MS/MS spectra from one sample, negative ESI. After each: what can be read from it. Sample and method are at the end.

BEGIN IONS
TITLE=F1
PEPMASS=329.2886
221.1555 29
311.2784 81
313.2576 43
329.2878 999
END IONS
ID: Tentative composition C20H41OS-. A better scan would help confirm this. RT 517 s.
Assigned peaks: 329.2878 = C20H41OS- precursor; 313.2576 = C19H37OS- (loss of CH4); 311.2784 = C20H39S- (loss of H2O)

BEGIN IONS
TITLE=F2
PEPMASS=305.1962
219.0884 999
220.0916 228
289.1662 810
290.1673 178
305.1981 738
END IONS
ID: Tentative composition C15H29O6-. A better scan would help confirm this. RT 515 s.
Assigned peaks: 305.1981 = C15H29O6- precursor; 289.1662 = C14H25O6- (loss of CH4); 219.0884 = C9H15O6- (loss of C6H14)

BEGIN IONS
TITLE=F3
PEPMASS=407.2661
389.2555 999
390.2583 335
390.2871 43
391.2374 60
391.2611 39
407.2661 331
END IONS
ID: Tentative composition C20H39O8-. A better scan would help confirm this. RT 516 s.
Assigned peaks: 407.2661 = C20H39O8- precursor; 389.2555 = C20H37O7- (loss of H2O)

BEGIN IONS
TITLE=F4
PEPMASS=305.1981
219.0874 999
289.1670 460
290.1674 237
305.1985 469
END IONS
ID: Tentative composition C15H29O6-. A better scan would help confirm this. RT 516 s.
Assigned peaks: 305.1985 = C15H29O6- precursor; 289.1670 = C14H25O6- (loss of CH4); 219.0874 = C9H15O6- (loss of C6H14)

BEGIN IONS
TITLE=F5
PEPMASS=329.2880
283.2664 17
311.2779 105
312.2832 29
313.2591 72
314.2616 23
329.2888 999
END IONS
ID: Tentative composition C20H41OS-. A better scan would help confirm this. RT 516 s.

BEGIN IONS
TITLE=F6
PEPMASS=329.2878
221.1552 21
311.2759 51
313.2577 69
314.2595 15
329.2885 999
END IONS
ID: Tentative composition C20H41OS-. A better scan would help confirm this. RT 518 s.

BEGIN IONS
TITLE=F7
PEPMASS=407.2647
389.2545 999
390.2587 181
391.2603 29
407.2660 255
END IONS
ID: Tentative composition C24H39O3S-. A better scan would help confirm this. RT 517 s.

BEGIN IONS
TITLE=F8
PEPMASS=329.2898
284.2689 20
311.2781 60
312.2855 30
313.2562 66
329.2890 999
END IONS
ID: Tentative composition C20H41OS-. A better scan would help confirm this. RT 514 s.
Assigned peaks: 329.2890 = C20H41OS- precursor; 313.2562 = C19H37OS- (loss of CH4); 311.2781 = C20H39S- (loss of H2O)

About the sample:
Acquired on: Bruker timsTOF
Run type: blank
Title: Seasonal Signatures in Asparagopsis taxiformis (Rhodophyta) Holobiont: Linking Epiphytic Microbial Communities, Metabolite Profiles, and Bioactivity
